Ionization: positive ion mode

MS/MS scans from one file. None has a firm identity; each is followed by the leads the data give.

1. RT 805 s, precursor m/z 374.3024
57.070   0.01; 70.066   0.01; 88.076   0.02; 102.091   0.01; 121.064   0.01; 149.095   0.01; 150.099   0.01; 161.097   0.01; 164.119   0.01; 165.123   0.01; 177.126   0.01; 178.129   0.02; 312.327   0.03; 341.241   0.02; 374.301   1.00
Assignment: Fragments with one fitting formula: 88.076 C4H10NO+, 70.066 C4H8N+, 57.070 C4H9+. Formula: undetermined. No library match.

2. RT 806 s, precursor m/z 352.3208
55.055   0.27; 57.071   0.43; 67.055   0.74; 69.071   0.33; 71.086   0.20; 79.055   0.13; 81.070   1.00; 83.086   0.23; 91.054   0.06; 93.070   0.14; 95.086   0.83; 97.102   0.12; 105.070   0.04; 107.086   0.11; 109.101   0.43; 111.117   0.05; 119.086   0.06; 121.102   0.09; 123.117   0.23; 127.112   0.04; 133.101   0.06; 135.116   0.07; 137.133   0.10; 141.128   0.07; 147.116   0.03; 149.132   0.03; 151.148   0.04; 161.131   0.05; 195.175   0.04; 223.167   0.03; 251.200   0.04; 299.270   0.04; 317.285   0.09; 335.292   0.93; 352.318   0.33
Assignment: A weak lead: FA 22:3, C22H38O2, [M+NH4]+.

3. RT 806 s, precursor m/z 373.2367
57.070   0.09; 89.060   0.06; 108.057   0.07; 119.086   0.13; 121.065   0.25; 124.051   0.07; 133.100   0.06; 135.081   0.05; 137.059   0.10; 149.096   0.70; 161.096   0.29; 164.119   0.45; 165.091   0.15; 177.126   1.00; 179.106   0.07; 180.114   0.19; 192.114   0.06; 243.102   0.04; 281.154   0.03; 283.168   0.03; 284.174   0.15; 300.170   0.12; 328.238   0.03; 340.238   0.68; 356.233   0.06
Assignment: Ion formula probably C23H33O4+.

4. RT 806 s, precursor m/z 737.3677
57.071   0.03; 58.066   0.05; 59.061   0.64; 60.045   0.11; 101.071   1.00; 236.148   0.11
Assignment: Fragments with one fitting formula: 101.071 C4H9N2O+, 60.045 C2H6NO+. Formula: undetermined. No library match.

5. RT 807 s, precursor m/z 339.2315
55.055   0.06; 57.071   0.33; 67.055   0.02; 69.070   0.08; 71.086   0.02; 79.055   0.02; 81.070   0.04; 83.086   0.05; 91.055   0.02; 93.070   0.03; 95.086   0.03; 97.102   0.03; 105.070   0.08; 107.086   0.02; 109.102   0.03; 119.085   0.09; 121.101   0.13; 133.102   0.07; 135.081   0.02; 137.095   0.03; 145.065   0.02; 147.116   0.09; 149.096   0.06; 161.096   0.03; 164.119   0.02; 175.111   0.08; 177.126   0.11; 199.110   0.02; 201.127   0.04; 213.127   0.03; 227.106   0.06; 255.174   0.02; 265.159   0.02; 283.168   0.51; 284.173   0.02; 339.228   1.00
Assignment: Fragments with one fitting formula: 147.116 C11H15+, 69.070 C5H9+, 57.071 C4H9+. Formula: undetermined. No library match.

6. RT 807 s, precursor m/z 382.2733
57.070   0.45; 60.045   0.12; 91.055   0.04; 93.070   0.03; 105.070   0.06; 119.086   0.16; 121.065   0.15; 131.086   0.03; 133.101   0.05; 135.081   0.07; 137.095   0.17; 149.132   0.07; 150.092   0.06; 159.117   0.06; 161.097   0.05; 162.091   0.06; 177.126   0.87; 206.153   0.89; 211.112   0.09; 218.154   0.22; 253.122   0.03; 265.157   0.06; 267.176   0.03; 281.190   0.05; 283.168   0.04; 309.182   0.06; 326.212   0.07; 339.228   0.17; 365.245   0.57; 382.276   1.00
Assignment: Ion formula probably C25H36NO2+.

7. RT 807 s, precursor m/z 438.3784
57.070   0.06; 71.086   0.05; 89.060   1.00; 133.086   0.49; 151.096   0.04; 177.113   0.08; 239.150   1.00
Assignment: Likely formula C23H48O6 ([M+NH4]+, ion C23H52NO6+). Likely class: Organooxygen compounds.
Structure candidates for C23H48O6 [M+NH4]+, most likely first: 0.20 2-[2-[2-[2-(2-tridecoxyethoxy)ethoxy]ethoxy]ethoxy]ethanol, CCCCCCCCCCCCCOCCOCCOCCOCCOCCO; 0.11 CCCCCCCCCCCC(C)OCCOCCOCCOCCOCCO (in silico); 0.69 other

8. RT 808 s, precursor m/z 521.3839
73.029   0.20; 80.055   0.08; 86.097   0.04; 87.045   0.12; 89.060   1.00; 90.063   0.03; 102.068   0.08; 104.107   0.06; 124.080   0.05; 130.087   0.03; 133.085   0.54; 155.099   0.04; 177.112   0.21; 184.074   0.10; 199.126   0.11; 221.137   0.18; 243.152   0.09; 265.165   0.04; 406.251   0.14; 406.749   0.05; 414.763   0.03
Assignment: Fragments with one fitting formula: 89.060 C4H9O2+, 87.045 C4H7O2+, 73.029 C3H5O2+. Formula: undetermined. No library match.

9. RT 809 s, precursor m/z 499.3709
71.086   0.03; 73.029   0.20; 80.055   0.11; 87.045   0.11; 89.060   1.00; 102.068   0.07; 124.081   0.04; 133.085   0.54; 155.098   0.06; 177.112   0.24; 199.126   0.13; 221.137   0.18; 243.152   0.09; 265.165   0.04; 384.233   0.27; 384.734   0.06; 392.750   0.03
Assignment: Fragments with one fitting formula: 89.060 C4H9O2+, 87.045 C4H7O2+, 73.029 C3H5O2+. Formula: undetermined. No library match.

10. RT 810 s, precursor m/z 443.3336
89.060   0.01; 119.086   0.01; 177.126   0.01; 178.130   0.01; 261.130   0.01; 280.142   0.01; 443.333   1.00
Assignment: Likely formula C23H48O6 ([M+Na]+, ion C23H48NaO6+). Likely class: Organooxygen compounds. This ion alone may not settle the call.

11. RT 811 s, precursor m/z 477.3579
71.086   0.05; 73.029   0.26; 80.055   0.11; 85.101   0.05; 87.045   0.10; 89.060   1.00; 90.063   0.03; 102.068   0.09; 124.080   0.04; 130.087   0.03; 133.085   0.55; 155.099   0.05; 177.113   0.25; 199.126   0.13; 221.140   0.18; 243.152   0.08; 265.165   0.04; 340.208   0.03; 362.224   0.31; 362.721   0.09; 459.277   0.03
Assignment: Fragments with one fitting formula: 89.060 C4H9O2+, 87.045 C4H7O2+, 73.029 C3H5O2+. Formula: undetermined. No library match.

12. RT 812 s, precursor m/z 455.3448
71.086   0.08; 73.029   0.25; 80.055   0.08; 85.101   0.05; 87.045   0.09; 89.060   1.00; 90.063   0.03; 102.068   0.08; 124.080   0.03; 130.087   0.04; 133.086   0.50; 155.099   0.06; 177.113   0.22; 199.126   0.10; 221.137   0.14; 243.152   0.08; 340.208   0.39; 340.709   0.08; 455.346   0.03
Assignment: Fragments with one fitting formula: 89.060 C4H9O2+, 87.045 C4H7O2+, 73.029 C3H5O2+. Formula: undetermined. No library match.

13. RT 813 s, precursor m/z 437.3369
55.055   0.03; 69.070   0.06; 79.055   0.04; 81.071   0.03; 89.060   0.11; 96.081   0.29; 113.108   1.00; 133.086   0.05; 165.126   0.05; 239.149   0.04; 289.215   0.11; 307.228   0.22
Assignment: Fragments with one fitting formula: 113.108 C6H13N2+, 96.081 C6H10N+, 89.060 C4H9O2+. Tentative formulas, best first: C25H45N2O4+ (83% of fragment height). Top candidate: [M+H]+ of C25H44N2O4. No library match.

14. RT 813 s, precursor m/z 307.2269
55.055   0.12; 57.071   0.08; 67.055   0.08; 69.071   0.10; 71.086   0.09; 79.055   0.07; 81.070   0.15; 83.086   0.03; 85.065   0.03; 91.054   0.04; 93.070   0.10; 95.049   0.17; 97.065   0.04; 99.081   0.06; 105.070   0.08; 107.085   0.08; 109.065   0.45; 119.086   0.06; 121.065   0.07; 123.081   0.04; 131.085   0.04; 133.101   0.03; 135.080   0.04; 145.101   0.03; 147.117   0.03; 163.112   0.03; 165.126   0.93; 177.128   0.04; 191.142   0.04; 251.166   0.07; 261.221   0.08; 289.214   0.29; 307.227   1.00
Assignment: The ion is C19H31O3+.

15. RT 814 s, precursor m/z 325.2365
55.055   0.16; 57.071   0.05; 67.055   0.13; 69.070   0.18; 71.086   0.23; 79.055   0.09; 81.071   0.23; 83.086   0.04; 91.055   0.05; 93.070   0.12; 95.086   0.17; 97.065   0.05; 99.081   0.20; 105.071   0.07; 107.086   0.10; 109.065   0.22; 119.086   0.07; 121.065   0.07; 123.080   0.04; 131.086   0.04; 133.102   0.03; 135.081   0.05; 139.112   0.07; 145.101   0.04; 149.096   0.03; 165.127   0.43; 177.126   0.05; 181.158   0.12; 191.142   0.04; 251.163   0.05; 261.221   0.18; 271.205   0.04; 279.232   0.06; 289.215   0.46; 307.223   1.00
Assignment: Mass differences fit 2 H2O to 289.215, CH2O2 + H2O to 261.221. Likely formula C19H32O4 ([M+H]+, ion C19H33O4+).

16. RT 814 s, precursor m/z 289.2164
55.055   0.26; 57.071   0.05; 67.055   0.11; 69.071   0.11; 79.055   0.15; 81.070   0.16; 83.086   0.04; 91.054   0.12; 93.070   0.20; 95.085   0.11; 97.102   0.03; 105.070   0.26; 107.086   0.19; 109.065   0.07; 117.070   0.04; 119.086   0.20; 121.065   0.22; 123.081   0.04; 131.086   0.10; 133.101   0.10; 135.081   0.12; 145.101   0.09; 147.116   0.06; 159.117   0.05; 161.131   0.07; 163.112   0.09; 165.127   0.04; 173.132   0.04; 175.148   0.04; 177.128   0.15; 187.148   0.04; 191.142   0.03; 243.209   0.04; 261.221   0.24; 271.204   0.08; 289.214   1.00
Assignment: Mass differences fit CO to 261.221. Fragments with one fitting formula: 121.065 C8H9O+, 119.086 C9H11+, 105.070 C8H9+. Formula: undetermined. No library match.
